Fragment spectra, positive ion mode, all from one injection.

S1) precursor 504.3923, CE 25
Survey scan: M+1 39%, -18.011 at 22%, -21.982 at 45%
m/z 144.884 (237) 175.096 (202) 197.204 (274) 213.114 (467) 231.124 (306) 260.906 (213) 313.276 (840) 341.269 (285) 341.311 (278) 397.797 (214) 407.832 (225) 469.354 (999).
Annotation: The ion is C27H54NO7+. Retention time: 0.2 min.

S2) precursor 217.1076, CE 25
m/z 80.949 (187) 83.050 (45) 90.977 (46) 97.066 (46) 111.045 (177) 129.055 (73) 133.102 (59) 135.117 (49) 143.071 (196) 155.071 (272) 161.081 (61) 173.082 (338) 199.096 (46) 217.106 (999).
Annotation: Candidate ion formulas, none certain: C10H17O5+ (70% of fragment height). Assuming C10H17O5+: main product ions: 173.082 C8H13O4+, 161.081 C7H13O4+, 155.071 C8H11O3+, 143.071 C7H11O3+, 129.055 C6H9O3+, 111.045 C6H7O2+, 97.066 C6H9O+, 83.050 C5H7O+. The spectrum may be mixed. Retention time: 0.6 min.

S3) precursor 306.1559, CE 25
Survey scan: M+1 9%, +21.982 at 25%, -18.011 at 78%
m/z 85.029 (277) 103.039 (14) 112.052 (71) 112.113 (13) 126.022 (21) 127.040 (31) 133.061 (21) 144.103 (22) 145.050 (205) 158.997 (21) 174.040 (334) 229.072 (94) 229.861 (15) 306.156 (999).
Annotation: The ion is C13H24NO7+. Class: Fatty Acyls. Estimated probability 0.97. Retention time: 0.9 min.
Assigned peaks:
85.029 C4H5O2+
103.039 C4H7O3+
127.040 C6H7O3+
144.103 C7H14NO2+
145.050 C6H9O4+
229.072 C10H13O6+ (C3H11NO lost)
306.156 precursor

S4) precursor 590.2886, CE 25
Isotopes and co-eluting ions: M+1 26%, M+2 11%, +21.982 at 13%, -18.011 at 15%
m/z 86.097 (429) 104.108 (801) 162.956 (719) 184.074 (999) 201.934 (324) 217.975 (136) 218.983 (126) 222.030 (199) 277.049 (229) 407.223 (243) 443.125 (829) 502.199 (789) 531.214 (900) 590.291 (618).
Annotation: A weak lead: LPC 18:2;O2, C26H50NO9P, [M+K]+. This ion alone may not settle the call. Estimated probability 0.83. Retention time: 1.1 min.
Assigned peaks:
86.097 C5H12N+
104.108 C5H14NO+
162.956 C2H5KO4P+
218.983 C5H9KO5P+
222.030 C5H14KNO4P+
502.199 C21H38KNO8P+ (C5H12O lost)
531.214 C23H41KO9P+ (C3H9N lost)
590.291 precursor

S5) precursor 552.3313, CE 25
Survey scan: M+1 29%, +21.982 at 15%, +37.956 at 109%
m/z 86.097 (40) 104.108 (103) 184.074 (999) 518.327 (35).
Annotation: A weak lead: LPC 18:2;O2, C26H50NO9P, [M+H]+. Estimated probability 0.89. Retention time: 1.1 min.
Assigned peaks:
104.108 C5H14NO+
184.074 C5H15NO4P+

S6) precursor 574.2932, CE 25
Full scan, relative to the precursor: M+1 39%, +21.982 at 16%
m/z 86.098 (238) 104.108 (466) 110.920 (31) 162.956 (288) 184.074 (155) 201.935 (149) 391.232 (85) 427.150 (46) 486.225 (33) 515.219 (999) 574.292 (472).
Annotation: Low-mass fragments fit 104.108 C5H14NO+, 86.098 C5H12N+. Possible markers: 104.108 (choline). Retention time: 1.2 min.

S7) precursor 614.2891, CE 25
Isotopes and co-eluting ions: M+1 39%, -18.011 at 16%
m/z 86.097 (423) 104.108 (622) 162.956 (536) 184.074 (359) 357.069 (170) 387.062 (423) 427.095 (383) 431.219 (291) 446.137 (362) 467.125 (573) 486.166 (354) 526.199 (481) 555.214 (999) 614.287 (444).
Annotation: Low-mass fragments fit 104.108 C5H14NO+, 86.097 C5H12N+. Possible markers: 104.108 (choline). Retention time: 1.2 min.

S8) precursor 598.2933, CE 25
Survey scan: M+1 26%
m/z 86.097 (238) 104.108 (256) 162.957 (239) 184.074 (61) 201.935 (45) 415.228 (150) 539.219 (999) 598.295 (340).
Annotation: Low-mass fragments fit 104.108 C5H14NO+, 86.097 C5H12N+. Possible markers: 104.108 (choline). Retention time: 1.2 min.

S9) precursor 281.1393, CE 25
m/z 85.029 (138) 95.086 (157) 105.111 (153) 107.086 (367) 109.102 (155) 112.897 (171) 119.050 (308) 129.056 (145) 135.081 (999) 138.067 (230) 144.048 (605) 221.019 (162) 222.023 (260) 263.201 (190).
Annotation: Tentative composition C15H21O5+. Estimated probability 0.84. The spectrum may be mixed. Retention time: 1.3 min.
Assigned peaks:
85.029 C4H5O2+
95.086 C7H11+
107.086 C8H11+
109.102 C8H13+
119.050 C8H7O+
129.056 C6H9O3+
135.081 C9H11O+

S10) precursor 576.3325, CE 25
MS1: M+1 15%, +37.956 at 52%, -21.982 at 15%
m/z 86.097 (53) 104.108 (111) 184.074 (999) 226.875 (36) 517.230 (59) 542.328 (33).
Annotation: C28H51NO9P+; most likely C28H50NO9P as [M+H]+. No structure assigned. Class: Glycerophospholipids. Estimated probability 0.93. Retention time: 1.3 min.
Assigned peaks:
86.097 C5H12N+
104.108 C5H14NO+
184.074 C5H15NO4P+

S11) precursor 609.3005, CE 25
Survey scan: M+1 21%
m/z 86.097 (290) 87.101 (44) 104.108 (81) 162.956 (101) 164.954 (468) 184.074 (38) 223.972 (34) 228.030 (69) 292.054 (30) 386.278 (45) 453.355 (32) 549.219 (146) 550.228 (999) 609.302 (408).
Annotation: Mass differences fit C3H9N to 550.228. Low-mass fragments fit 104.108 C5H14NO+, 86.097 C5H12N+. Retention time: 1.5 min.

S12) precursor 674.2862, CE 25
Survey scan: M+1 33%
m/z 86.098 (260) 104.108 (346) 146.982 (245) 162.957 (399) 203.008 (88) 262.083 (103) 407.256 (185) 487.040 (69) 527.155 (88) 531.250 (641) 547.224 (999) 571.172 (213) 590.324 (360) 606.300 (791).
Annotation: Low-mass fragments fit 104.108 C5H14NO+, 86.098 C5H12N+. Possible markers: 104.108 (choline), 86.098 (leucine or isoleucine immonium). Retention time: 1.6 min.

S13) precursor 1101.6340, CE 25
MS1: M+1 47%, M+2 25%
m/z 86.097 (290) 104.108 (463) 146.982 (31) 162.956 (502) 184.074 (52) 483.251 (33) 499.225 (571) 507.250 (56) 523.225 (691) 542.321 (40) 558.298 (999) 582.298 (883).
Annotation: Low-mass fragments fit 104.108 C5H14NO+, 86.097 C5H12N+. Possible markers: 104.108 (choline). Retention time: 1.7 min.

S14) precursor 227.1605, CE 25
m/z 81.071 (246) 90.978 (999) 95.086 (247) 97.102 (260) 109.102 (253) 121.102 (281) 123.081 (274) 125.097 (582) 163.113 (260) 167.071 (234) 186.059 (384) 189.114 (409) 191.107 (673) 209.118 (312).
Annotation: Low-mass fragments fit 121.102 C9H13+, 109.102 C8H13+, 97.102 C7H13+, 95.086 C7H11+, 81.071 C6H9+. The spectrum may be mixed. Retention time: 2.1 min.

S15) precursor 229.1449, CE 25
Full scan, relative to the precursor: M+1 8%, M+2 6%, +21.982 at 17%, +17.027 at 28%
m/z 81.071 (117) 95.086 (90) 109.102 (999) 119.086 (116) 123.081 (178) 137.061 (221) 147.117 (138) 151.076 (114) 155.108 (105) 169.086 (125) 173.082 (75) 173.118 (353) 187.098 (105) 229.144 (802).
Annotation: C12H21O4+; most likely C12H20O4 as [M+H]+. No structure assigned. Estimated probability 0.76. Retention time: 2.7 min.
Assigned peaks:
81.071 C6H9+
95.086 C7H11+
109.102 C8H13+
119.086 C9H11+
123.081 C8H11O+
147.117 C11H15+ (CH6O4 lost)
151.076 C9H11O2+ (C3H10O2 lost)
155.108 C9H15O2+ (C3H6O2 lost)
173.082 C8H13O4+ (C4H8 lost)
173.118 C9H17O3+ (C3H4O lost)
187.098 C9H15O4+ (C3H6 lost)
229.144 precursor

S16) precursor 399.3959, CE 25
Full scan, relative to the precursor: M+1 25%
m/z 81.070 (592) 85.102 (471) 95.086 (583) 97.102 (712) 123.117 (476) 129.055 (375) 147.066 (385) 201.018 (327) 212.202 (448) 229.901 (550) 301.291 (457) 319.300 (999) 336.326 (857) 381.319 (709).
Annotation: Tentative composition C24H51N2O2+. This ion alone may not settle the call. Retention time: 3.0 min.

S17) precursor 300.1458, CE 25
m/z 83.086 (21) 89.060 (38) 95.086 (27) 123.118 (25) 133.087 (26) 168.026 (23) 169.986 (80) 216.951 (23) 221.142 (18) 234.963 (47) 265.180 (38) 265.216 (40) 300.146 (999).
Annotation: Low-mass fragments fit 133.087 C6H13O3+, 123.118 C9H15+, 95.086 C7H11+, 89.060 C4H9O2+, 83.086 C6H11+. Possible markers: 133.087 (polyethylene glycol unit), 89.060 (polyethylene glycol unit). The spectrum may be mixed. Retention time: 3.5 min.

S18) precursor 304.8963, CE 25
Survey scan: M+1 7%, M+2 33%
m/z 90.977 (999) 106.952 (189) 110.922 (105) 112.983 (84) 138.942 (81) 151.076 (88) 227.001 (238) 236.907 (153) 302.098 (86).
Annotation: Likely inorganic or metal-containing ion. A better scan would help confirm this. Estimated probability 0.78. Retention time: 4.2 min.

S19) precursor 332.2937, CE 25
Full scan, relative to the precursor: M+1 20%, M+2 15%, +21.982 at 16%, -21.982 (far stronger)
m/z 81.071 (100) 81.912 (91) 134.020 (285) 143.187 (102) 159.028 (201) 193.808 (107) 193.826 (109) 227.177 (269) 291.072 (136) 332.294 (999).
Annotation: The ion is C20H39NNaO+. This ion alone may not settle the call. Retention time: 4.6 min.

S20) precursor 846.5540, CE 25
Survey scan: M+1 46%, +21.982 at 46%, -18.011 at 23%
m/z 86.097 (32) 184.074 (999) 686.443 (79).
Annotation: Tentative composition C44H81NO12P+. Estimated probability 0.81. Retention time: 4.9 min.
Assigned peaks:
184.074 C5H15NO4P+

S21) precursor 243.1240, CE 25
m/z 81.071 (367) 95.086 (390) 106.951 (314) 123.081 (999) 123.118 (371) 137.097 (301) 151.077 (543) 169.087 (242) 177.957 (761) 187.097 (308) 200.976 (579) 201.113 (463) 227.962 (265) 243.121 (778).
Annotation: Mass differences fit C2H2O to 201.113, C6H10O5 to 81.071. Low-mass fragments fit 151.077 C9H11O2+, 137.097 C9H13O+, 123.118 C9H15+, 95.086 C7H11+, 81.071 C6H9+. The spectrum may be mixed. Retention time: 5.3 min.

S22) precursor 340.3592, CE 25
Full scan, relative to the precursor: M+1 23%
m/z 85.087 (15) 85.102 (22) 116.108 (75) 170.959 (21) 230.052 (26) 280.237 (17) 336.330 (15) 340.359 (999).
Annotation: Tentative composition C22H46NO+. Estimated probability 0.84. Retention time: 5.6 min.
Assigned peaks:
85.102 C6H13+
116.108 C6H14NO+
340.359 precursor
Chance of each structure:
Docosanamide, CCCCCCCCCCCCCCCCCCCCCC(N)=O as [M+H]+, p=0.16
4-ethyl-4-hexadecylmorpholin-4-ium, CCCCCCCCCCCCCCCC[N+]1(CC)CCOCC1 as [M]+, p=0.07
N-hexadecylhexanamide, CCCCCCCCCCCCCCCCNC(=O)CCCCC as [M+H]+, p=0.07
none of these, p=0.70

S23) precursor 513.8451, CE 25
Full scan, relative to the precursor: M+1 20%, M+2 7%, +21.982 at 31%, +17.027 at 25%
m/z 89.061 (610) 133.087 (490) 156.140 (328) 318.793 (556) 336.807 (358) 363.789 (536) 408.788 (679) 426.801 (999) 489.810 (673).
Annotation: Likely inorganic or metal-containing ion. Estimated probability 0.80. Retention time: 6.2 min.

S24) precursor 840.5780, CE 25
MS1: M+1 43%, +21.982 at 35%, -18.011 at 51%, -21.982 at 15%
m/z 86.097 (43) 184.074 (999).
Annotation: A weak lead: PS 40:4, C46H82NO10P, [M+H]+. This spectrum alone may not be enough to confirm it. Estimated probability 0.50. Retention time: 6.2 min.
Assigned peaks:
86.097 C5H12N+
184.074 C5H15NO4P+

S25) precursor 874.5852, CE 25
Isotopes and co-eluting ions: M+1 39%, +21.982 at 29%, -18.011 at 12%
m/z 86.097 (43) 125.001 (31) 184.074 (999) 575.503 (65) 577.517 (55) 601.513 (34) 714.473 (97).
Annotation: Tentatively CCCCCCCCC=CCCCCCCCC(=O)OCC(COP(=O)([O-])OCC[N+](C)(C)C)OC(=O)CCCCC(=O)CC1C(O)CC(O)C1C=CC(O)CCCCC or a related isomer (C46H84NO12P, [M+H]+). Estimated probability 0.51. Retention time: 6.3 min.
Assigned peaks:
86.097 C5H12N+
184.074 C5H15NO4P+

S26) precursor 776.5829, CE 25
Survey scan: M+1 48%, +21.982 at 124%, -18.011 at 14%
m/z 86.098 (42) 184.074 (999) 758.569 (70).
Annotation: Probably PC 34:1;O, C42H82NO9P, as [M+H]+. Estimated probability 0.73. Retention time: 6.8 min.
Assigned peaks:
86.098 C5H12N+
184.074 C5H15NO4P+

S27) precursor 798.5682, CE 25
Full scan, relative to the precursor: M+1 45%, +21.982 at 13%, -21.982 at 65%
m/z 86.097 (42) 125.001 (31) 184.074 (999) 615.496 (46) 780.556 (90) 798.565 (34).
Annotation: Tentative composition C42H82NNaO9P+. This ion alone may not settle the call. Estimated probability 0.77. Retention time: 6.9 min.
Assigned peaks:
86.097 C5H12N+
615.496 C39H68O3P+
780.556 C42H80NNaO8P+ (H2O lost)
798.565 precursor

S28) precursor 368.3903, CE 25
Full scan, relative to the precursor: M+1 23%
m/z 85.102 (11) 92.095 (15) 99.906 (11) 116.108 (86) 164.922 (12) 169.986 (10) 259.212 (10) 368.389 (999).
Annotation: Candidate ion formulas, none certain: C24H50NO+ (43% of fragment height). If right, neutral C24H49NO, [M+H]+. Assuming C24H50NO+: fragments: 116.108 C6H14NO+, 85.102 C6H13+. Retention time: 7.1 min.

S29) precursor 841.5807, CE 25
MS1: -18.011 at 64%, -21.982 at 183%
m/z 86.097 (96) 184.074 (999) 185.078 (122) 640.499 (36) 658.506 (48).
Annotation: Lipid PS 40:4 (C46H82NO10P, [M+H]+); chains and positions are not fixed. The selected precursor is its M+1 isotope peak. Estimated probability 0.90. Retention time: 7.3 min.

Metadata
Organism or sample type: Mus musculus
Mass spectrometer: Thermo Q Exactive Plus Orbitrap
Material: liver
Treatment: high-fat diet
Method: positive mode, reversed phase C18
Genotype: wild type
Time: 16 weeks
Run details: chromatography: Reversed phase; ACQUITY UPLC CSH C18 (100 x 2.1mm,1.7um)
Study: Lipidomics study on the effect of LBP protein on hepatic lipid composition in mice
